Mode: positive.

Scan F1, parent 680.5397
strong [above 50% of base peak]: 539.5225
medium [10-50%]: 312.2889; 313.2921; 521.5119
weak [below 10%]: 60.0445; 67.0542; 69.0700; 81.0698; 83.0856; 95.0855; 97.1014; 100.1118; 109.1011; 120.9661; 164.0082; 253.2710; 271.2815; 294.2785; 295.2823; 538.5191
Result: Composition C36H76N2O7P+; not identified further. What was isolated is the M+1 isotope of that ion. Retention 1008 s.

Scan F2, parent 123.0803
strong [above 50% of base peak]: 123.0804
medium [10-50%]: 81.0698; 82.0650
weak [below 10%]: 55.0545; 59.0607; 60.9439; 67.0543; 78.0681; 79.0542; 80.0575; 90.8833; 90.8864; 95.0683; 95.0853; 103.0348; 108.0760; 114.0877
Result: Best ion formula, uncertain: C8H11O+. The call may need more than this one scan. Retention 1018 s.

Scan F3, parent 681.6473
strong [above 50% of base peak]: 381.3826 [C24H49N2O+]
medium [10-50%]: 100.1119 [C6H14N+]; 364.3561 [C24H46NO+]
weak [below 10%]: 83.0855; 105.0698 [C8H9+]; 117.1385 [C6H17N2+]; 384.3253; 540.5251; 645.6270 [C42H81N2O2+ loss of 2 H2O]
Result: Tentatively CCCCCCC(O)CCCCCCCCCCC(=O)NCCCCCCNC(=O)CCCCCCCCCCC(O)CCCCCC or a related isomer (C42H84N2O4, [M+H]+). (p = 0.58). Retention 1012 s.
Possible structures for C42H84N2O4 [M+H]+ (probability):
  CCCCCCC(O)CCCCCCCCCCC(=O)NCCCCCCNC(=O)CCCCCCCCCCC(O)CCCCCC (0.58)
  something else (0.42)

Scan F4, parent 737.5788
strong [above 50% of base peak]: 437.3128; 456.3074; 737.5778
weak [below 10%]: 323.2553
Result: Candidate ion formulas, none certain: C39H82N2O8P+ 0.23. Retention 1014 s.

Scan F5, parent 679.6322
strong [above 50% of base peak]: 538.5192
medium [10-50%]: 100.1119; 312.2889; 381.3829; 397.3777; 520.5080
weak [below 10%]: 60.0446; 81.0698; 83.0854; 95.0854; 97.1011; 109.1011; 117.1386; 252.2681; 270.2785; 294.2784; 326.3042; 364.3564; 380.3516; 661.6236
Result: Candidate ion formulas, none certain: C42H83N2O4+ 0.84. The first would be C42H82N2O4 as [M+H]+. If C42H83N2O4+: assigned ions: 538.5192 C34H68NO3+, 520.5080 C34H66NO2+, 397.3777 C24H49N2O2+, 381.3829 C24H49N2O+, 380.3516 C24H46NO2+, 364.3564 C24H46NO+, 312.2889 C19H38NO2+, 294.2784 C19H36NO+, 100.1119 C6H14N+, 95.0854 C7H11+, 83.0854 C6H11+. Retention 1010 s.

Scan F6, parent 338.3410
strong [above 50% of base peak]: 57.0701 [C4H9+]; 69.0699 [C5H9+]; 71.0855 [C5H11+]; 81.0698 [C6H9+]; 83.0854 [C6H11+]; 95.0854 [C7H11+]; 97.1011 [C7H13+]; 111.1167 [C8H15+]
medium [10-50%]: 55.0545 [C4H7+]; 67.0543 [C5H7+]; 72.0808 [C4H10N+]; 85.1011 [C6H13+]; 86.0600 [C4H8NO+]; 93.0697 [C7H9+]; 97.0647 [C6H9O+]; 100.0756 [C5H10NO+]; 107.0854 [C8H11+]; 109.1011 [C8H13+]; 111.0803 [C7H11O+]; 114.0912 [C6H12NO+]; 121.1011 [C9H13+]; 123.1167 [C9H15+]; 125.0961 [C8H13O+]; 125.1325 [C9H17+]; 128.1069 [C7H14NO+]; 135.1167 [C10H15+]; 139.1118 [C9H15O+]; 142.1221 [C8H16NO+]; 149.1324 [C11H17+]; 156.1380 [C9H18NO+]; 163.1480 [C12H19+]; 247.2421; 303.3035 [C22H39+ loss of H2O + NH3]; 321.3147 [C22H41O+ loss of NH3]; 338.3408 [precursor]
weak [below 10%]: 137.1325 [C10H17+]
Result: Ion C22H44NO+, likely [M+H]+ of C22H43NO; structure open. (p = 0.95). Retention 1008 s.

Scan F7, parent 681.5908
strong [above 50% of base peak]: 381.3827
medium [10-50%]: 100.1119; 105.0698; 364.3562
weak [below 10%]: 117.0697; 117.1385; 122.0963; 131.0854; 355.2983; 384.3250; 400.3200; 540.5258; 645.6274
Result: Candidate ion formulas, none certain: C44H77N2O3+ 0.10. Fragments with one fitting formula: 122.0963 C8H12N+, 105.0698 C8H9+, 100.1119 C6H14N+. Retention 1006 s.

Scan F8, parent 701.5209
strong [above 50% of base peak]: 384.3248 [C26H42NO+]
medium [10-50%]: 105.0697 [C8H9+]; 131.0854 [C10H11+]; 355.2984 [C25H39O+]; 401.3514
weak [below 10%]: 117.0697 [C9H9+]; 122.0962 [C8H12N+]; 143.0853; 145.1010 [C11H13+]; 159.1167; 173.1323; 187.1479; 201.1635; 215.1790; 334.2705; 367.2983 [C26H39O+]; 560.5000 [C34H67NNaO3+]
Result: Likely the lipid PE-Cer 34:0;O3 (C36H75N2O7P, [M+Na]+). Another ion of the same compound would help confirm this. (p = 0.86). Retention 1004 s.

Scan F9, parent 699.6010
strong [above 50% of base peak]: 105.0698 [C8H9+]; 384.3250 [C26H42NO+]
medium [10-50%]: 117.0697 [C9H9+]; 122.0962 [C8H12N+]; 131.0855 [C10H11+]; 355.2988 [C25H39O+]; 400.3200 [C26H42NO2+]; 417.3464 [C26H45N2O2+]
weak [below 10%]: 76.0045; 81.0698 [C6H9+]; 85.1011; 95.0854; 109.1013; 113.0961 [C7H13O+]; 120.0807 [C8H10N+]; 133.1010; 133.9876; 143.0855 [C11H11+]; 145.1008 [C11H13+]; 159.1171; 173.1324 [C13H17+]; 185.1317; 187.1479; 197.1326; 201.1640 [C15H21+]; 237.1628; 261.2213; 267.2095; 279.2314; 286.2162; 288.2312 [C19H30NO+]; 347.2715; 365.2833; 367.2984 [C26H39O+]; 383.2943; 401.3509
Result: Best ion formula, uncertain: C44H79N2O4+. (p = 0.64). Retention 1005 s.
Possible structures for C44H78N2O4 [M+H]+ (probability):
  CCCCCCC(O)CC=CCCCCCCCC(=O)NCc1cccc(CNC(=O)CCCCCCCCCCC(O)CCCCCC)c1 (in silico) (0.15)
  something else (0.85)

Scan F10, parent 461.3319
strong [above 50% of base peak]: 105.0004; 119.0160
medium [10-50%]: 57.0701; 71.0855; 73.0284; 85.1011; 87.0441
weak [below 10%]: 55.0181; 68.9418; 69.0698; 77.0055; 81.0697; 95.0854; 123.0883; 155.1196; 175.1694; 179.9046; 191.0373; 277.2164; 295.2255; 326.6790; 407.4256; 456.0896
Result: Fragments with one fitting formula: 95.0854 C7H11+, 87.0441 C4H7O2+, 85.1011 C6H13+, 73.0284 C3H5O2+, 71.0855 C5H11+, 57.0701 C4H9+, 55.0181 C3H3O+. Retention 1007 s.

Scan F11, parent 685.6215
strong [above 50% of base peak]: 386.3409 [C26H44NO+]
medium [10-50%]: 105.0698 [C8H9+]; 117.0699 [C9H9+]; 131.0855 [C10H11+]; 384.3251 [C26H42NO+]
weak [below 10%]: 88.9674; 122.0963 [C8H12N+]; 134.1353; 155.1301; 170.1400; 186.0676; 187.1469 [C14H19+]; 267.8951; 355.2982 [C25H39O+]; 385.3275; 386.3155; 581.1188; 632.4698; 668.0338
Result: Best ion formula, uncertain: C44H81N2O3+. (p = 0.67). Retention 1019 s.
Possible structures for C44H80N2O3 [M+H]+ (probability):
  CCCCCCCCCCCCCCCCCC(=O)NCc1cccc(CNC(=O)CCCCCCCCCCC(O)CCCCCC)c1 (0.15)
  CCCCCCCCCCCCCCCCCC(=O)NCc1ccc(CNC(=O)CCCCCCCCCCC(O)CCCCCC)cc1 (in silico) (0.04)
  something else (0.81)

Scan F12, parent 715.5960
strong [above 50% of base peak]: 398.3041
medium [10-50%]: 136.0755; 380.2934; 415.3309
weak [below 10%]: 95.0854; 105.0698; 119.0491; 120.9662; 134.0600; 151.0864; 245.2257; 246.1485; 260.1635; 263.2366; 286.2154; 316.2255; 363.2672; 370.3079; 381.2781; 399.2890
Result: Fragments with one fitting formula: 151.0864 C8H11N2O+, 136.0755 C8H10NO+. Commonly read as 136.0755 (tyrosine immonium), though other structures fit. Retention 1014 s.

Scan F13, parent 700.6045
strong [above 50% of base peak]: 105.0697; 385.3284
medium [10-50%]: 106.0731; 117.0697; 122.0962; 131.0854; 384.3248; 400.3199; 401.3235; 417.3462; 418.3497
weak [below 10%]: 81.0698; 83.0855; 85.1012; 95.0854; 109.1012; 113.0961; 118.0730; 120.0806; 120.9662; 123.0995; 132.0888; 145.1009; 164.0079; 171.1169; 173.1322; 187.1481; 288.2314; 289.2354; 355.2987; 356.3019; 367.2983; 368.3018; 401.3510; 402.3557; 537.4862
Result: Fragments with one fitting formula: 145.1009 C11H13+, 131.0854 C10H11+, 122.0962 C8H12N+, 120.0806 C8H10N+, 117.0697 C9H9+, 113.0961 C7H13O+, 105.0697 C8H9+. Retention 1005 s.

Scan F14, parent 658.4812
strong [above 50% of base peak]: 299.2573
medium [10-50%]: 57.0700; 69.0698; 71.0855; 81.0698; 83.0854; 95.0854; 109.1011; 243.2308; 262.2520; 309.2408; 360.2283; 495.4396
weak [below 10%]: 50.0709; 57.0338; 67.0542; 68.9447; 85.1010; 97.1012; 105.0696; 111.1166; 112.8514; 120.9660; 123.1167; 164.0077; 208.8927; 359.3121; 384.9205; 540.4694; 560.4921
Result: Candidate ion formulas, none certain: C35H68N3O6S+ 0.18. Fragments with one fitting formula: 123.1167 C9H15+, 111.1166 C8H15+, 109.1011 C8H13+, 105.0696 C8H9+, 97.1012 C7H13+, 95.0854 C7H11+, 85.1010 C6H13+, 83.0854 C6H11+, 81.0698 C6H9+, 71.0855 C5H11+, 69.0698 C5H9+, 67.0542 C5H7+, 57.0700 C4H9+. Retention 1008 s.

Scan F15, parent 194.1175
strong [above 50% of base peak]: 194.1174 [precursor]
medium [10-50%]: 58.0653 [C3H8N+]; 135.0439 [C8H7O2+ loss of C3H9N]
weak [below 10%]: 57.8960; 59.0731; 84.1028; 135.1229; 158.0348; 173.0131; 176.1071 [C11H14NO+ loss of H2O]; 179.8953
Result: Tentatively (4-carboxyphenyl)methyl-trimethylazanium, C[N+](C)(C)Cc1ccc(C(=O)O)cc1 or a related isomer (C11H16NO2, [M]+). (p = 0.52). Retention 1021 s.
Possible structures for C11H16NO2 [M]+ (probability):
  (4-carboxyphenyl)methyl-trimethylazanium, C[N+](C)(C)Cc1ccc(C(=O)O)cc1 (0.34)
  (3-carboxyphenyl)methyl-trimethylazanium, C[N+](C)(C)Cc1cccc(C(=O)O)c1 (0.06)
  something else (0.60)

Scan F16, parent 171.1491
strong [above 50% of base peak]: 89.0708 [C3H9N2O+ loss of C6H10]; 171.1490 [precursor]
medium [10-50%]: 72.0444 [C3H6NO+ loss of C6H13N]; 83.0855 [C6H11+ loss of C3H8N2O]
weak [below 10%]: 55.0545 [C4H7+]; 56.0861; 66.9471; 69.0702 [C5H9+]; 73.0282; 74.9684; 96.1232; 119.9922; 121.0731; 135.1273; 142.1605; 155.1224
Result: Ion C9H19N2O+, likely [M+H]+ of C9H18N2O; structure open. (p = 0.87). Retention 1009 s.
Possible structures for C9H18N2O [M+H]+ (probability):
  3-Cyclohexyl-1,1-dimethylurea, CN(C)C(=O)NC1CCCCC1 (0.15)
  something else (0.85)

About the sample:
Source: Bacteroides thetaiotaomicron
Treatment: alkyne palmitic acid
Method: positive mode, data-dependent MS2
Genotype: wild type
Strain: VPI-5482
Project: Labeled B. thetaiotaomicron sphingolipids and host systems
